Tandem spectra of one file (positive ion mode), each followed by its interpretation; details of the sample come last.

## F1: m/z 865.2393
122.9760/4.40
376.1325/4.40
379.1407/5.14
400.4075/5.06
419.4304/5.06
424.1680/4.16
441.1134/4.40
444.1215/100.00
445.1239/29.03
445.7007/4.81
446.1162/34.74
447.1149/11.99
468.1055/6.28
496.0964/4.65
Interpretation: Tentatively Cc1cc(=O)oc2cc(OC(C)C(=O)NCC3CCC(C(=O)O)CC3)c(Cl)cc12 (C21H24ClNO6, [2M+Na]+). This ion alone may not settle the call. tR 4.6 min.

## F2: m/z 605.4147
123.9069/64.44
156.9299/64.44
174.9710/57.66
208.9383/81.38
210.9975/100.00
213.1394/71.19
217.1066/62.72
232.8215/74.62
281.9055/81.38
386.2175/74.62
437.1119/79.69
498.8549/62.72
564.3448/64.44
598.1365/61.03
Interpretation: Tentative composition C30H62NaO10+. This ion alone may not settle the call. Some main peaks are unassigned, so the spectrum may be mixed. tR 6.5 min.

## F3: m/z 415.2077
117.0694/10.40
119.0860/100.00 "C9H11+"
120.0877/22.80
129.0663/15.60
135.0840/15.60
159.9991/20.40
171.0495/15.20
175.9149/13.20
210.1195/14.00
264.1327/19.20
276.9384/7.60
357.2281/13.60
413.2694/16.00
413.3301/12.40
Interpretation: Tentatively CC(=O)OCC(=CC(=O)O)CCC1C(C=O)=CC(O)C2C(C)(C)CCCC12C or a related isomer (C22H32O6, [M+Na]+). This scan alone may not settle the call. tR 5.4 min.
Ranked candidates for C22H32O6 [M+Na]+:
  CC(=O)OCC(=CC(=O)O)CCC1C(C=O)=CC(O)C2C(C)(C)CCCC12C (0.35)
  something else (0.65)

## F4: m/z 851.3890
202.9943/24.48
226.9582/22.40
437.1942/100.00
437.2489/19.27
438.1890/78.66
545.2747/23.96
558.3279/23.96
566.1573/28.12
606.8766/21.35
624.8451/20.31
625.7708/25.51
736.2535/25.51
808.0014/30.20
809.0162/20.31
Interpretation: Tentative composition C48H60NaO12+. This scan alone may not settle the call. tR 5.4 min.

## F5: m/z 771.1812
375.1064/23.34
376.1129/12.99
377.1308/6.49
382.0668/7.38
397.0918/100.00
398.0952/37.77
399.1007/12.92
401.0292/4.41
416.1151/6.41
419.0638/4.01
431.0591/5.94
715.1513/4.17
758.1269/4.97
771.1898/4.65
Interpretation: Ion C38H36NaO16+, likely [2M+Na]+ of C19H18O8; structure open. This ion alone may not settle the call. tR 5.0 min.

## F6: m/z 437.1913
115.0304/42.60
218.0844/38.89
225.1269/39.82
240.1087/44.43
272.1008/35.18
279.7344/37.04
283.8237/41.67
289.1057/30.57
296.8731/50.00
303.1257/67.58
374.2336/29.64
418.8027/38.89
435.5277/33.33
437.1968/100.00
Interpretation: Tentative composition C24H30NaO6+. This scan alone may not settle the call. Some main peaks are unassigned, so the spectrum may be mixed. tR 5.3 min.

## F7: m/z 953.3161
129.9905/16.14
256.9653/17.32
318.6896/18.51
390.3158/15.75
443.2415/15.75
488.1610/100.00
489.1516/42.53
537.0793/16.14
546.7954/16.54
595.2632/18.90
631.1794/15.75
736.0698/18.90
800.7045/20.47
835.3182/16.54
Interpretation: Ion C56H46N6NaO8+, likely [2M+Na]+ of C28H23N3O4; structure open. This ion alone may not settle the call. tR 5.8 min.

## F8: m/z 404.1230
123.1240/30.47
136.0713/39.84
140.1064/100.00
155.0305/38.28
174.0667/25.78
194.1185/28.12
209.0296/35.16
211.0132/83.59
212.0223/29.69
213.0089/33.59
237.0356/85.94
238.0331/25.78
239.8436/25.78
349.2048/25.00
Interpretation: Tentative composition C21H23ClNO5+. Some main peaks are unassigned, so the spectrum may be mixed. tR 4.6 min.

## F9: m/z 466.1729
105.0699/7.70 "C8H9+"
146.0239/19.04
169.0761/7.97 "C11H9N2+"
217.0887/12.04
218.0974/100.00 "C16H12N+"
219.1000/21.39
222.0926/16.05 "C15H12NO+"
231.1052/10.03
232.1122/27.32 "C17H14N+"
234.1291/8.39 "C17H16N+"
244.1120/17.40 "C18H14N+"
272.1055/9.42
391.1440/14.47 "C26H19N2O2+ (C2H5NO2 lost)"
392.1465/8.81
Interpretation: Tentatively COC(=O)c1ccccc1N1C(=O)C2Cc3c([nH]c4ccccc34)C(c3ccc(C)cc3)N2C1=O or a related isomer (C28H23N3O4, [M+H]+). Class: Indoles and derivatives. tR 5.8 min.

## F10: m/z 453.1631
146.0226/21.53
169.0807/26.39 "C8H13N2S+"
190.0305/23.96
218.0963/100.00 "C16H12N+"
219.0996/21.88
222.0934/26.39
231.1057/28.47
232.1133/62.84
233.1224/21.88
246.0931/21.88
272.1085/49.66
301.9425/20.84
342.0905/38.89
373.1255/21.53
Interpretation: Tentative composition C28H25N2O2S+. This scan alone may not settle the call. tR 5.3 min.
Ranked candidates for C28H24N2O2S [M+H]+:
  COc1ccccc1C1C(=O)C2Cc3c([nH]c4ccccc34)C(c3ccc(C)cc3)N2C1=S (0.24)
  something else (0.76)

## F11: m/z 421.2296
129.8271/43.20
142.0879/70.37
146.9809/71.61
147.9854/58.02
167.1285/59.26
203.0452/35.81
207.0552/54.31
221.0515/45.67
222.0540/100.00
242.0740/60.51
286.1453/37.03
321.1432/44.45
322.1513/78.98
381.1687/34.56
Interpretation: Tentative composition C18H39NaO7P+. tR 6.1 min.

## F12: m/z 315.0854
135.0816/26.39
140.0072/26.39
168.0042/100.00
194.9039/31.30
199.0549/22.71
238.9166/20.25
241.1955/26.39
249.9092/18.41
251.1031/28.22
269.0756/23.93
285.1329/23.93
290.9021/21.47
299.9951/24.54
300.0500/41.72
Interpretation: Tentatively Pectolinarigenin, COc1ccc(-c2cc(=O)c3c(O)c(OC)c(O)cc3o2)cc1 or a related isomer (C17H14O6, [M+H]+). Some main peaks are unassigned, so the spectrum may be mixed. tR 5.4 min.

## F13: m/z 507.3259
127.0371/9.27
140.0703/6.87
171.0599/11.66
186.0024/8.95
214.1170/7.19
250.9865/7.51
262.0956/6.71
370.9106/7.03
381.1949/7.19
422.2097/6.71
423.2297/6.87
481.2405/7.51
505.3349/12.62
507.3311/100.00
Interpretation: Tentative composition C29H47O7+. This scan alone may not settle the call. tR 6.3 min.

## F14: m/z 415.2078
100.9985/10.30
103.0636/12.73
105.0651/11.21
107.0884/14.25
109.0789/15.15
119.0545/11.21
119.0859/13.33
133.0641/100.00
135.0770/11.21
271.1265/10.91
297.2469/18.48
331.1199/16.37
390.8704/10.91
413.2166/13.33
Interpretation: Tentative composition C24H31O6+. This scan alone may not settle the call. tR 5.6 min.

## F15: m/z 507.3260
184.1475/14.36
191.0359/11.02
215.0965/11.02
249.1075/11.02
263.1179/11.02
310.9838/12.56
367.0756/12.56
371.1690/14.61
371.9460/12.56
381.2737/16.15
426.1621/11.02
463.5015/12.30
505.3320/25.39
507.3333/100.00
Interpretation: Tentative composition C29H47O7+. This scan alone may not settle the call. Some main peaks are unassigned, so the spectrum may be mixed. tR 6.4 min.

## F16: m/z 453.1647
105.0705/24.28 "C8H9+"
146.0220/37.21
169.0755/20.06 "C11H9N2+"
217.0891/30.62
218.0977/100.00 "C16H12N+"
219.1023/47.49
222.0870/25.59
231.1073/31.67
232.1138/29.03
234.1298/22.17
244.1156/33.76
259.8866/16.63
391.1442/40.89
392.1483/18.99
Interpretation: Tentative composition C28H25N2O2S+. This scan alone may not settle the call. tR 5.4 min.
Ranked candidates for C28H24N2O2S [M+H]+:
  COc1ccccc1C1C(=O)C2Cc3c([nH]c4ccccc34)C(c3ccc(C)cc3)N2C1=S (0.24)
  something else (0.76)

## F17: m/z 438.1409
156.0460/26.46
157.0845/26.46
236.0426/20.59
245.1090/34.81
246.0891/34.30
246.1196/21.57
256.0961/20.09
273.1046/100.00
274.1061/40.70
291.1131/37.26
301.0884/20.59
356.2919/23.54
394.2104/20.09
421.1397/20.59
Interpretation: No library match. No formula scored well. tR 6.7 min.

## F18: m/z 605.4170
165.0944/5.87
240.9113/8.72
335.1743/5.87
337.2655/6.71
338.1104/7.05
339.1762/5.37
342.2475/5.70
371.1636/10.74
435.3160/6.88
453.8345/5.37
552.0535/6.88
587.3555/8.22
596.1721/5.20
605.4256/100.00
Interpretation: Tentative composition C30H62NaO10+. This ion alone may not settle the call. tR 6.5 min.

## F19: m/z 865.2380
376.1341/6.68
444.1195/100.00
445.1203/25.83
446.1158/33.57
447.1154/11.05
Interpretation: Tentatively Cc1cc(=O)oc2cc(OC(C)C(=O)NCC3CCC(C(=O)O)CC3)c(Cl)cc12 (C21H24ClNO6, [2M+Na]+). This ion alone may not settle the call. tR 4.6 min.

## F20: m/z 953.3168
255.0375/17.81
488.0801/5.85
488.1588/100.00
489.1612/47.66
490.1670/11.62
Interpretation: Ion C56H46N6NaO8+, likely [2M+Na]+ of C28H23N3O4; structure open. This ion alone may not settle the call. tR 5.8 min.

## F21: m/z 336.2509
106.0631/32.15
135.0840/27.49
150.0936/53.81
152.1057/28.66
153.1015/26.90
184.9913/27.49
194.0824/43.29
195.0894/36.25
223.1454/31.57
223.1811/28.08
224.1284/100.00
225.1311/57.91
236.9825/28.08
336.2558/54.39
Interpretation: The ion is C20H34NO3+. Some main peaks are unassigned, so the spectrum may be mixed. tR 7.1 min.

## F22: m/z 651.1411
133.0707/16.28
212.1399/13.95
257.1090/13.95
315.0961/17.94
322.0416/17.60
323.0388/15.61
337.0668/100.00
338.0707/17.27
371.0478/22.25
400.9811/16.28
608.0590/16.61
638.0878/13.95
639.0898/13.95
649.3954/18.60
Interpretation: The ion is C34H28NaO12+. This ion alone may not settle the call. tR 5.1 min.

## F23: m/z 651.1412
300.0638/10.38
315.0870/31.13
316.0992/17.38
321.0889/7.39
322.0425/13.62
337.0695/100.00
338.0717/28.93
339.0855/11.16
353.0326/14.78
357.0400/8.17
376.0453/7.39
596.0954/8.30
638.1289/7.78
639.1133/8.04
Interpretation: [2M+Na]+ of C17H14O6; probably Pectolinarigenin, COc1ccc(-c2cc(=O)c3c(O)c(OC)c(O)cc3o2)cc1 or a near isomer. This ion alone may not settle the call. tR 5.1 min.

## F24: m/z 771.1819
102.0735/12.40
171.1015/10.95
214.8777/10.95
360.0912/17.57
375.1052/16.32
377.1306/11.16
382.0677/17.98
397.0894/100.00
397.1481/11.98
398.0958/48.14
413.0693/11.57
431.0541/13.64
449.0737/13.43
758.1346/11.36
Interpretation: Ion C38H36NaO16+, likely [2M+Na]+ of C19H18O8; structure open. This ion alone may not settle the call. tR 5.0 min.

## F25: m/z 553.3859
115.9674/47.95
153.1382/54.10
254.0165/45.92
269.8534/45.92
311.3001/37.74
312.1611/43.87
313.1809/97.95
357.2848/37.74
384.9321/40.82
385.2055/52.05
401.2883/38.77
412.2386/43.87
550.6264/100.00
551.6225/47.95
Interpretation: Tentative composition C33H54NaO5+. This ion alone may not settle the call. Some main peaks are unassigned, so the spectrum may be mixed. tR 7.0 min.

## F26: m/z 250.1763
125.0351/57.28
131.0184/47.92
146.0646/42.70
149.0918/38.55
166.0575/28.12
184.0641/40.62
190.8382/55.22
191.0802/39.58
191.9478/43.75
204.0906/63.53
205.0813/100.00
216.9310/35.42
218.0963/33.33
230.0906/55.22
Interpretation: Tentative composition C13H25NNaO2+. This ion alone may not settle the call. Some main peaks are unassigned, so the spectrum may be mixed. tR 4.8 min.

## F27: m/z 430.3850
128.9533/12.35
154.0955/13.26
157.0172/10.54
157.1694/15.36
224.9388/9.94
267.0422/13.26
268.9320/12.35
311.2982/100.00 "C20H39O2+"
312.2979/15.06
313.3015/11.44
324.3285/10.85 "C21H42NO+"
324.3641/12.65 "C22H46N+"
370.7495/10.54
387.1374/10.24
Interpretation: Tentative composition C25H52NO4+. This scan alone may not settle the call. tR 6.3 min.

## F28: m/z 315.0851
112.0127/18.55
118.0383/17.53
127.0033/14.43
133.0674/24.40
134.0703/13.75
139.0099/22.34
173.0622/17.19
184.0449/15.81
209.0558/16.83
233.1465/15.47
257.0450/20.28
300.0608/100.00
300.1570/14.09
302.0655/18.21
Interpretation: Tentatively Pectolinarigenin, COc1ccc(-c2cc(=O)c3c(O)c(OC)c(O)cc3o2)cc1 or a related isomer (C17H14O6, [M+H]+). Some main peaks are unassigned, so the spectrum may be mixed. tR 5.1 min.

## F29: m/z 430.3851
107.0596/10.82
116.0230/10.10
132.9986/15.15
161.1341/10.58 "C12H17+"
167.1412/10.82
196.1452/9.38
301.3445/8.89
311.2959/100.00 "C20H39O2+"
312.2961/26.68
324.3282/11.30 "C21H42NO+"
325.3363/9.61
362.8287/7.93
371.1635/8.17
415.2180/7.69
Interpretation: Tentative composition C25H52NO4+. This scan alone may not settle the call. tR 6.3 min.

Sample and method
Instrument: maXis
Run details: method: Bruker maXis qTOF, positive ESI, C18 reversed phase LC-MS/MS; run type: standard; material: natural product library compound MLS000863593
Project: NIH Natural Products Library
Repository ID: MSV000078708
